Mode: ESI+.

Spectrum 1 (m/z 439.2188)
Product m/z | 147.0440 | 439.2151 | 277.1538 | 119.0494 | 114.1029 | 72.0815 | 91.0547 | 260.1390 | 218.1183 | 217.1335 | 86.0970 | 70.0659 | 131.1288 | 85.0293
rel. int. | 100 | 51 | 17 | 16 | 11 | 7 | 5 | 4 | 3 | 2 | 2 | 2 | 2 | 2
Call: Fragments with one fitting formula: 114.1029 C5H12N3+. Ranked ion formulas (unconfirmed): C20H31N4O7+, score 0.18. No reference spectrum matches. CE 27.5.

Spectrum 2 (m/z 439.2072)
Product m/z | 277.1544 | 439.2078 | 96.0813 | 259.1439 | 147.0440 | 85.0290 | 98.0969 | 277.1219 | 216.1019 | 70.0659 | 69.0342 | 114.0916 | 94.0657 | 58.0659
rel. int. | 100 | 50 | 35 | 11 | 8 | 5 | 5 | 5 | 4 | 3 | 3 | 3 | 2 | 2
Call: Tentative composition C21H31N2O8+. CE 27.5.
Fragment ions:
  85.0290 = C4H5O2+
  96.0813 = C6H10N+
  98.0969 = C6H12N+
  147.0440 = C9H7O2+
  216.1019 = C13H14NO2+
  259.1439 = C15H19N2O2+ (C6H12O6 lost)
  277.1219 = C19H17O2+ (C2H14N2O6 lost)
  277.1544 = C15H21N2O3+ (C6H10O5 lost)
  439.2078 = precursor

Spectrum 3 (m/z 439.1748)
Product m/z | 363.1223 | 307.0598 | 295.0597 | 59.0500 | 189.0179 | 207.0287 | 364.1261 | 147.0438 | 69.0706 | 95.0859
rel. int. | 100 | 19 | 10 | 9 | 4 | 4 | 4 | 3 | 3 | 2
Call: Ranked ion formulas (unconfirmed): C25H27O7+, score 0.85. Top candidate: [M+H]+ of C25H26O7. Assuming C25H27O7+: fragments: 363.1223 C22H19O5+, 307.0598 C18H11O5+, 295.0597 C17H11O5+, 59.0500 C3H7O+. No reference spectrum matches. CE 27.5.

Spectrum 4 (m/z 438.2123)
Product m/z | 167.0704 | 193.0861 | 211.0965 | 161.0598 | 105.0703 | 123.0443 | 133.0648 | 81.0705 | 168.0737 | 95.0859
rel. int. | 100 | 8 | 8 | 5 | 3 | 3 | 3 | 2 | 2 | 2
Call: Tentative composition C22H32NO8+. CE 27.5.
Candidates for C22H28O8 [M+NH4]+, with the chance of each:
  COc1cc(CC(CO)Oc2c(OC)cc(C=CCO)cc2OC)cc(OC)c1O, p=0.21
  COc1cc(CC2COC(c3cc(OC)c(O)c(OC)c3)C2CO)cc(OC)c1O, p=0.08
  something else, p=0.71
Fragment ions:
  161.0598 = C10H9O2+
  167.0704 = C9H11O3+
  193.0861 = C11H13O3+
  211.0965 = C11H15O4+

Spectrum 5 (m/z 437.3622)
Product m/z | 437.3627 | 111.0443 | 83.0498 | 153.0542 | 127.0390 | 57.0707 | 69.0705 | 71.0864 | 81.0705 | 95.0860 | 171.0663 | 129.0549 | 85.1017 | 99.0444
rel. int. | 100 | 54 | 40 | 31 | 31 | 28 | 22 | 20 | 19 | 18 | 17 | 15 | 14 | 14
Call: Tentative composition C27H49O4+. CE 27.5.
Fragment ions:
  57.0707 = C4H9+
  69.0705 = C5H9+
  71.0864 = C5H11+
  81.0705 = C6H9+
  83.0498 = C5H7O+
  85.1017 = C6H13+
  95.0860 = C7H11+
  99.0444 = C5H7O2+
  111.0443 = C6H7O2+
  127.0390 = C6H7O3+
  129.0549 = C6H9O3+
  153.0542 = C8H9O3+
  171.0663 = C8H11O4+
  437.3627 = precursor

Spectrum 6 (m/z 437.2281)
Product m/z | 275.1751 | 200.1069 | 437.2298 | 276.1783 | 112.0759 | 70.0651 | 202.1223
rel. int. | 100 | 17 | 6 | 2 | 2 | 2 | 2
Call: Neutral losses: C6H10O5 to 275.1751. Ranked ion formulas (unconfirmed): C22H33N2O7+, score 0.67. Assuming C22H33N2O7+: fragments: 275.1751 C16H23N2O2+, 200.1069 C13H14NO+. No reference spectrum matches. CE 27.5.

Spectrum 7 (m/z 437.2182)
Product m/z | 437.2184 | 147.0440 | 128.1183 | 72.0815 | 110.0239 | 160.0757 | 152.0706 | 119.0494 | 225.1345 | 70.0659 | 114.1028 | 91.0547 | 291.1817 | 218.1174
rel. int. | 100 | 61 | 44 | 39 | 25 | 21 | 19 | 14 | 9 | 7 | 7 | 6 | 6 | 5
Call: Fragments with one fitting formula: 152.0706 C8H10NO2+, 128.1183 C6H14N3+, 114.1028 C5H12N3+, 110.0239 C5H4NO2+, 91.0547 C7H7+. Formula: undetermined. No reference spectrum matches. CE 27.5.

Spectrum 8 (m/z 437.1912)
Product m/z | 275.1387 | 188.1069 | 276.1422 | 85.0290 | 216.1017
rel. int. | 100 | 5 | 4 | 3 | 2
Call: Neutral losses: C6H10O5 to 275.1387. Ranked ion formulas (unconfirmed): C21H29N2O8+, score 0.55. Top candidate: [M+H]+ of C21H28N2O8. Assuming C21H29N2O8+: main product ions: 275.1387 C15H19N2O3+, 188.1069 C12H14NO+. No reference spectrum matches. CE 27.5.

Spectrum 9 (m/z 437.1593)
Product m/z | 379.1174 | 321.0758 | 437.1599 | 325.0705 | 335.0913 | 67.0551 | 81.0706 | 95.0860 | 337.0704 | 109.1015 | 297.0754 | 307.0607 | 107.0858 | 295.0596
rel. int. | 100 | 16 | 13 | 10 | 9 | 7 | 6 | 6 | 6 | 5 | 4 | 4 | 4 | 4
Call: Likely formula C25H24O7 ([M+H]+, ion C25H25O7+). CE 27.5.
Fragment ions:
  67.0551 = C5H7+
  81.0706 = C6H9+
  95.0860 = C7H11+
  107.0858 = C8H11+
  109.1015 = C8H13+
  295.0596 = C17H11O5+ (C8H14O2 lost)
  297.0754 = C17H13O5+ (C8H12O2 lost)
  307.0607 = C18H11O5+ (C7H14O2 lost)
  321.0758 = C19H13O5+ (C6H12O2 lost)
  325.0705 = C18H13O6+ (C7H12O lost)
  335.0913 = C20H15O5+ (C5H10O2 lost)
  337.0704 = C19H13O6+ (C6H12O lost)
  379.1174 = C22H19O6+ (C3H6O lost)
  437.1599 = precursor

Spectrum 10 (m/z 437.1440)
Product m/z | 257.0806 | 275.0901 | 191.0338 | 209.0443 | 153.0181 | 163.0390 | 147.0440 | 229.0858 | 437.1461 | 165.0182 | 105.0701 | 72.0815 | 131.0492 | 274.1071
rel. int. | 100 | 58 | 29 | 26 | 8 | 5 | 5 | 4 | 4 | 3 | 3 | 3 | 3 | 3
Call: Likely formula C21H24O10 ([M+H]+, ion C21H25O10+). CE 27.5.
Fragment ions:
  147.0440 = C9H7O2+
  153.0181 = C7H5O4+
  163.0390 = C9H7O3+
  191.0338 = C10H7O4+
  209.0443 = C10H9O5+
  257.0806 = C15H13O4+ (C6H12O6 lost)
  437.1461 = precursor

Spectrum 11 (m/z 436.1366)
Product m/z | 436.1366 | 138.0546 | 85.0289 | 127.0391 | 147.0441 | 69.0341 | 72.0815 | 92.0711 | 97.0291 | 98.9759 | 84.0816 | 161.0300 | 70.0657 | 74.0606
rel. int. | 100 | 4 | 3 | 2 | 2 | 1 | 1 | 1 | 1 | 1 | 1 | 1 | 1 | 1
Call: Ranked ion formulas (unconfirmed): C22H23NNaO7+, score 0.70. Top candidate: [M+Na]+ of C22H23NO7. Assuming C22H23NNaO7+: fragment formulas: 147.0441 C9H7O2+, 138.0546 C7H8NO2+, 127.0391 C6H7O3+, 97.0291 C5H5O2+, 92.0711 C3H10NO2+, 85.0289 C4H5O2+, 84.0816 C5H10N+, 74.0606 C3H8NO+, 72.0815 C4H10N+, 70.0657 C4H8N+, 69.0341 C4H5O+. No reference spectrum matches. CE 27.5.

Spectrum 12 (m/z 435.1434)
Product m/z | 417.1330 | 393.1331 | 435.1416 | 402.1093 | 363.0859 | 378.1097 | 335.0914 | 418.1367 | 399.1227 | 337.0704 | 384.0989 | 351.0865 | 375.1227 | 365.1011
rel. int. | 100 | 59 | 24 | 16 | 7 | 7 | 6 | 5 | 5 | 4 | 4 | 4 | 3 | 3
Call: Likely formula C25H22O7 ([M+H]+, ion C25H23O7+). CE 27.5.
Fragment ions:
  335.0914 = C20H15O5+ (C5H8O2 lost)
  337.0704 = C19H13O6+ (C6H10O lost)
  363.0859 = C21H15O6+ (C4H8O lost)
  393.1331 = C23H21O6+ (C2H2O lost)
  399.1227 = C25H19O5+ (2 H2O lost)
  402.1093 = C24H18O6+•
  417.1330 = C25H21O6+ (H2O lost)
  435.1416 = precursor

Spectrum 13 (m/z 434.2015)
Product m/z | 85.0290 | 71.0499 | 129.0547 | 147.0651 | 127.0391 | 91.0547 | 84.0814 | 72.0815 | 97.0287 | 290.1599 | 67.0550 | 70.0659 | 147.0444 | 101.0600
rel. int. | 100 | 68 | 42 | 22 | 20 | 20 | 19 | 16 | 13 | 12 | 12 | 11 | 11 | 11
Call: [M+NH4]+ of C19H28O10; a weak lead is CC1OC(OC2C(OCc3ccccc3)OC(CO)C(O)C2O)C(O)C(O)C1O or something close to it. Likely class: Organooxygen compounds. CE 27.5.
Candidates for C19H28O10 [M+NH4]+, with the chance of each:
  hydrangeifolin I, CC1OC(OCC2OC(OCc3ccccc3)C(O)C(O)C2O)C(O)C(O)C1O, p=0.15
  CC1OC(OC2C(OCc3ccccc3)OC(CO)C(O)C2O)C(O)C(O)C1O, p=0.12
  something else, p=0.73
Fragment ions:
  67.0550 = C5H7+
  71.0499 = C4H7O+
  85.0290 = C4H5O2+
  91.0547 = C7H7+
  97.0287 = C5H5O2+
  101.0600 = C5H9O2+
  127.0391 = C6H7O3+
  129.0547 = C6H9O3+
  147.0444 = C9H7O2+
  147.0651 = C6H11O4+
  290.1599 = C13H24NO6+ (C6H8O4 lost)

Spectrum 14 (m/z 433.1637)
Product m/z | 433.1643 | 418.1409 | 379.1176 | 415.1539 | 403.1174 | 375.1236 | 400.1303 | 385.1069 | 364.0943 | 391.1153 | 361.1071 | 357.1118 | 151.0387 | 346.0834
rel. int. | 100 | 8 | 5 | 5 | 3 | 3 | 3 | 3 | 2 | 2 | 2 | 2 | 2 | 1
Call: Likely formula C26H24O6 ([M+H]+, ion C26H25O6+). CE 27.5.
Fragment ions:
  151.0387 = C8H7O3+
  346.0834 = C21H14O5+•
  357.1118 = C23H17O4+ (C3H8O2 lost)
  361.1071 = C22H17O5+ (C4H8O lost)
  364.0943 = C21H16O6+•
  375.1236 = C23H19O5+ (C3H6O lost)
  379.1176 = C22H19O6+ (C4H6 lost)
  385.1069 = C24H17O5+ (C2H8O lost)
  400.1303 = C25H20O5+•
  403.1174 = C24H19O6+ (C2H6 lost)
  415.1539 = C26H23O5+ (H2O lost)
  418.1409 = C25H22O6+•
  433.1643 = precursor

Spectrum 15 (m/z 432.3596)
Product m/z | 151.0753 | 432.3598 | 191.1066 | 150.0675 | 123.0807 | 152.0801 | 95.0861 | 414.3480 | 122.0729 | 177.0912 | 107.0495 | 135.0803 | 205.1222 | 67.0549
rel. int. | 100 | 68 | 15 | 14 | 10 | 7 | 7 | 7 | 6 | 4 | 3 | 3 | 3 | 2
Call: Fragments with one fitting formula: 123.0807 C8H11O+, 95.0861 C7H11+. Ranked ion formulas (unconfirmed): C26H46N3O2+, score 0.46. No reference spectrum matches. CE 27.5.

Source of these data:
Organism listed for the study: Ormosia hosiei
Acquired on: Q Exactive
Title: Reference metabolome of Ormosia hosiei, several tissues, redundant spectra removed
